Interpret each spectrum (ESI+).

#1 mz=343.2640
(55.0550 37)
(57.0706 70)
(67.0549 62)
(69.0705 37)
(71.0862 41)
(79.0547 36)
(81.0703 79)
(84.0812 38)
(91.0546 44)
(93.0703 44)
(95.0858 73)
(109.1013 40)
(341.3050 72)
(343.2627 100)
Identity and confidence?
Fragments with one fitting formula: 109.1013 C8H13+, 95.0858 C7H11+, 93.0703 C7H9+, 91.0546 C7H7+, 84.0812 C5H10N+, 81.0703 C6H9+, 79.0547 C6H7+, 71.0862 C5H11+, 69.0705 C5H9+, 67.0549 C5H7+. Formula: undetermined. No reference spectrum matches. Observed at 2.6 min.

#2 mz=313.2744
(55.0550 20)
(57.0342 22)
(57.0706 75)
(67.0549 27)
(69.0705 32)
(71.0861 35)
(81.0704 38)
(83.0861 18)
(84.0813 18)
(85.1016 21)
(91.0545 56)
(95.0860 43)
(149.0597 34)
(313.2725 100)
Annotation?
Fragments with one fitting formula: 95.0860 C7H11+, 91.0545 C7H7+, 85.1016 C6H13+, 84.0813 C5H10N+, 83.0861 C6H11+, 81.0704 C6H9+, 71.0861 C5H11+, 69.0705 C5H9+, 67.0549 C5H7+. Formula: undetermined. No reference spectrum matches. Observed at 2.7 min.

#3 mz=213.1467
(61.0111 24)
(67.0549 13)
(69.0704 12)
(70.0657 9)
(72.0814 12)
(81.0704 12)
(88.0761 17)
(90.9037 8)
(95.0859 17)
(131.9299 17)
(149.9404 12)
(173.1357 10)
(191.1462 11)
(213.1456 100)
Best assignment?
Formula: undetermined. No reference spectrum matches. Observed at 2.6 min.

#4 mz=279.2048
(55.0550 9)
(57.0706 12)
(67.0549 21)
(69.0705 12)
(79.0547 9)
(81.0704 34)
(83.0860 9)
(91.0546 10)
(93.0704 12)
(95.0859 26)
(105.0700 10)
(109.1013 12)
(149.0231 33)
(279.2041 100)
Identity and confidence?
Fragments with one fitting formula: 109.1013 C8H13+, 95.0859 C7H11+, 83.0860 C6H11+, 81.0704 C6H9+, 79.0547 C6H7+, 69.0705 C5H9+, 67.0549 C5H7+. Formula: undetermined. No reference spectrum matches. Observed at 2.7 min.

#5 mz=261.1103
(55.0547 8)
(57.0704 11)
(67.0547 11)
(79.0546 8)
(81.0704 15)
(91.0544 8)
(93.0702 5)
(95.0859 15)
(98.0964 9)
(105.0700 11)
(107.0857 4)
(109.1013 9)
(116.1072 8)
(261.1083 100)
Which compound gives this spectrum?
Fragments with one fitting formula: 116.1072 C6H14NO+, 109.1013 C8H13+, 107.0857 C8H11+, 105.0700 C8H9+, 98.0964 C6H12N+, 95.0859 C7H11+, 93.0702 C7H9+, 91.0544 C7H7+, 81.0704 C6H9+, 79.0546 C6H7+, 67.0547 C5H7+, 57.0704 C4H9+, 55.0547 C4H7+. Formula: undetermined. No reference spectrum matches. Observed at 2.7 min.

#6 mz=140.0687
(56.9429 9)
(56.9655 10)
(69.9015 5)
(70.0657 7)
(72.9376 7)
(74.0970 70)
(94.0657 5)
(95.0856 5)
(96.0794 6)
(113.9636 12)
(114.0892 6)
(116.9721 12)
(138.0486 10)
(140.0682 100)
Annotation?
Tentative composition C5H11NNaO2+. This spectrum alone may not be enough to confirm it. Some main peaks are unassigned, so the spectrum may be mixed. Observed at 2.6 min.

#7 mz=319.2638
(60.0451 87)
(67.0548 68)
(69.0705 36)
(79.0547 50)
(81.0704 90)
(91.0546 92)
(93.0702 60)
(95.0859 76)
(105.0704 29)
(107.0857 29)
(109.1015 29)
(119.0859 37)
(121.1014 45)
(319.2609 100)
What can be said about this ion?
Fragments with one fitting formula: 119.0859 C9H11+, 109.1015 C8H13+, 107.0857 C8H11+, 105.0704 C8H9+, 95.0859 C7H11+, 93.0702 C7H9+, 91.0546 C7H7+, 81.0704 C6H9+, 79.0547 C6H7+, 69.0705 C5H9+, 67.0548 C5H7+, 60.0451 C2H6NO+. Formula: undetermined. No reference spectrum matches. Observed at 2.7 min.

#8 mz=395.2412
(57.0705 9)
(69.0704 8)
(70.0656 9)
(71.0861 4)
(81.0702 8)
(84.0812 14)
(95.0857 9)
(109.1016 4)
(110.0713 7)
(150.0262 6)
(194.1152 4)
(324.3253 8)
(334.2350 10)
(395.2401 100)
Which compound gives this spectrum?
Fragments with one fitting formula: 110.0713 C5H8N3+, 109.1016 C8H13+, 95.0857 C7H11+, 84.0812 C5H10N+, 81.0702 C6H9+, 71.0861 C5H11+, 70.0656 C4H8N+, 69.0704 C5H9+, 57.0705 C4H9+. Formula: undetermined. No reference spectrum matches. Observed at 2.7 min.

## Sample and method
Acquired on: Q Exactive Plus
Method: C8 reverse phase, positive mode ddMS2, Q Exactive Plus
Run type: blank
Data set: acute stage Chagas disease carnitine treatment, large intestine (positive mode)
